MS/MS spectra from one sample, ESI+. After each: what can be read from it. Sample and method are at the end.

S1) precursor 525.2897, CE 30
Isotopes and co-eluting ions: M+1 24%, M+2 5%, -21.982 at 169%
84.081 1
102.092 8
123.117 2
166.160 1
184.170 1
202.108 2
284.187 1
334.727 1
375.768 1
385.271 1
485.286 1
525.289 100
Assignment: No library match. Candidate ion formulas, none certain: C23H42N4NaO8+ 0.08. By mass alone: 166.160 C11H20N+, 123.117 C9H15+, 102.092 C5H12NO+, 84.081 C5H10N+. Eluted at 3.9 min.

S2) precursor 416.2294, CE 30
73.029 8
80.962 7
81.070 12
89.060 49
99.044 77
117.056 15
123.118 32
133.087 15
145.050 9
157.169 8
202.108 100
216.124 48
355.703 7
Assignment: Tentative composition C20H34NO8+. The spectrum may be mixed. Eluted at 3.8 min.
Peaks: m/z 73.029 C3H5O2+; m/z 81.070 C6H9+; m/z 89.060 C4H9O2+; m/z 99.044 C5H7O2+; m/z 117.056 C5H9O3+; m/z 123.118 C9H15+; m/z 133.087 C6H13O3+; m/z 145.050 C6H9O4+; m/z 202.108 C9H16NO4+; m/z 216.124 C10H18NO4+

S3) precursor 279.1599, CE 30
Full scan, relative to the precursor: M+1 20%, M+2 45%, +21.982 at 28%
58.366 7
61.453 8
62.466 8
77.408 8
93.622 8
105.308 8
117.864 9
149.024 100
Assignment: C16H23O4+; most likely C16H22O4 as [M+H]+. No structure assigned. Likely class: Benzene and substituted derivatives. A better scan would help confirm this. Eluted at 3.8 min.
Peaks: m/z 149.024 C8H5O3+
Possible structures for C16H22O4 [M+H]+ (probability): 33% Dibutyl phthalate, CCCCOC(=O)c1ccccc1C(=O)OCCCC; 4% Diisobutyl phthalate, CC(C)COC(=O)c1ccccc1C(=O)OCC(C)C; 63% something else

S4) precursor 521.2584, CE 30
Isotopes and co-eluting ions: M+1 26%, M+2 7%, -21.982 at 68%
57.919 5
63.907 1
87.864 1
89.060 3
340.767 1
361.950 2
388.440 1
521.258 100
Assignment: Composition C22H42NaO12+; not identified further. This ion alone may not settle the call. Eluted at 3.8 min.

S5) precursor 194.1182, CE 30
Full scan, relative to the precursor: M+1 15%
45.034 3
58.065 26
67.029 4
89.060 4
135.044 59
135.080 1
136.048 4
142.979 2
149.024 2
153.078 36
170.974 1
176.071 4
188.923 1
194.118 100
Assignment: C11H16NO2+; most likely C11H15NO2 as [M+H]+. No structure assigned. Eluted at 3.9 min.
Peaks: m/z 45.034 C2H5O+; m/z 58.065 C3H8N+; m/z 135.044 C8H7O2+; m/z 194.118 C11H16NO2+ (precursor)
Possible structures for C11H15NO2 [M+H]+ (probability): 12% 1,3-Benzodioxolylbutanamine, CCC(N)Cc1ccc2c(c1)OCO2; 88% something else

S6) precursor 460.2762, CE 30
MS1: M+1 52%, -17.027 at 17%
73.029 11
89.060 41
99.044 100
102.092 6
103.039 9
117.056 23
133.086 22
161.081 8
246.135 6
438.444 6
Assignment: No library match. No formula scored well. By mass alone: 161.081 C7H13O4+, 133.086 C6H13O3+, 103.039 C4H7O3+, 102.092 C5H12NO+, 99.044 C5H7O2+, 89.060 C4H9O2+, 73.029 C3H5O2+. Possible markers: 133.086 (polyethylene glycol unit), 89.060 (polyethylene glycol unit). Eluted at 3.9 min.

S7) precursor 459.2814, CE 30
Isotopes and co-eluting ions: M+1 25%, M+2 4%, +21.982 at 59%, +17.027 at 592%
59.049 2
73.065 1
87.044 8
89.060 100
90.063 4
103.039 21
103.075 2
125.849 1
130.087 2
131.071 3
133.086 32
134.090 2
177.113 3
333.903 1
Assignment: [M+H]+ of C20H42O11, probably decaethylene glycol, OCCOCCOCCOCCOCCOCCOCCOCCOCCOCCO. Likely class: Organooxygen compounds. Eluted at 3.8 min.
Peaks: m/z 87.044 C4H7O2+; m/z 89.060 C4H9O2+; m/z 103.039 C4H7O3+; m/z 133.086 C6H13O3+
Possible structures for C20H42O11 [M+H]+ (probability): 89% decaethylene glycol, OCCOCCOCCOCCOCCOCCOCCOCCOCCOCCO; 11% something else

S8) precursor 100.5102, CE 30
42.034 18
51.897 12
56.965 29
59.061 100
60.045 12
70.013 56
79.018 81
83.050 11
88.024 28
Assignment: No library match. No formula scored well. Eluted at 3.8 min.

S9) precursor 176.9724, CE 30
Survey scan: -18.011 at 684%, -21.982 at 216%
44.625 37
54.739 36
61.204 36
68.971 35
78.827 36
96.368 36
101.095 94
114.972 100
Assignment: Likely inorganic or metal-containing ion. A better scan would help confirm this. Eluted at 3.8 min.

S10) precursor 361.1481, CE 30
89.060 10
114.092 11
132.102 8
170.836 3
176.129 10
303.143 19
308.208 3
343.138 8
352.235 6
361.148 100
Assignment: Composition C14H26NaO9+; not identified further. This ion alone may not settle the call. The spectrum may be mixed. Eluted at 3.8 min.

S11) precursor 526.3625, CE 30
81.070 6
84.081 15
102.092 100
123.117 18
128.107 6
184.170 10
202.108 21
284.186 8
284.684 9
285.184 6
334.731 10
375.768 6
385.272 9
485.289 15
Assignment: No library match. No formula scored well. By mass alone: 128.107 C7H14NO+, 123.117 C9H15+, 102.092 C5H12NO+, 84.081 C5H10N+, 81.070 C6H9+. The spectrum may be mixed. Eluted at 3.9 min.

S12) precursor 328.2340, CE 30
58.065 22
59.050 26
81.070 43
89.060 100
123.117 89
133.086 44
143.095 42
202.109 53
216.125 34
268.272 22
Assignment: Tentative composition C14H34NO7+. This ion alone may not settle the call. The spectrum may be mixed. Eluted at 3.8 min.
Peaks: m/z 59.050 C3H7O+; m/z 81.070 C6H9+; m/z 89.060 C4H9O2+; m/z 123.117 C9H15+; m/z 133.086 C6H13O3+

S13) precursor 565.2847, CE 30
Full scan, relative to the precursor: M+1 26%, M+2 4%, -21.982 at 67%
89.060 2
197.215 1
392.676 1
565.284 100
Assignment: Composition C24H46NaO13+; not identified further. This ion alone may not settle the call. Eluted at 3.9 min.

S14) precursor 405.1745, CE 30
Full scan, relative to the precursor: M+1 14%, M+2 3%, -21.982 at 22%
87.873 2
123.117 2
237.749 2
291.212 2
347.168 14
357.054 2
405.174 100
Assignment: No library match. Candidate ion formulas, none certain: C16H30NaO10+ 0.26. By mass alone: 123.117 C9H15+. Eluted at 3.9 min.

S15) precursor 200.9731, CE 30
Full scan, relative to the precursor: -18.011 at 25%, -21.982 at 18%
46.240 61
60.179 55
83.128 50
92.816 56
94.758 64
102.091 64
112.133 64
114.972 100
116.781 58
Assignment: Likely inorganic or metal-containing ion. A better scan would help confirm this. Eluted at 3.8 min.

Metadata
Instrument: Thermo Orbitrap Exploris 120
Group: thermophile
Material: sterilized milk culture
Method: positive ion mode
Treatment: thermophilic isolate inoculated, 55 C for 48 hours
Strain: isolate FR1
Sample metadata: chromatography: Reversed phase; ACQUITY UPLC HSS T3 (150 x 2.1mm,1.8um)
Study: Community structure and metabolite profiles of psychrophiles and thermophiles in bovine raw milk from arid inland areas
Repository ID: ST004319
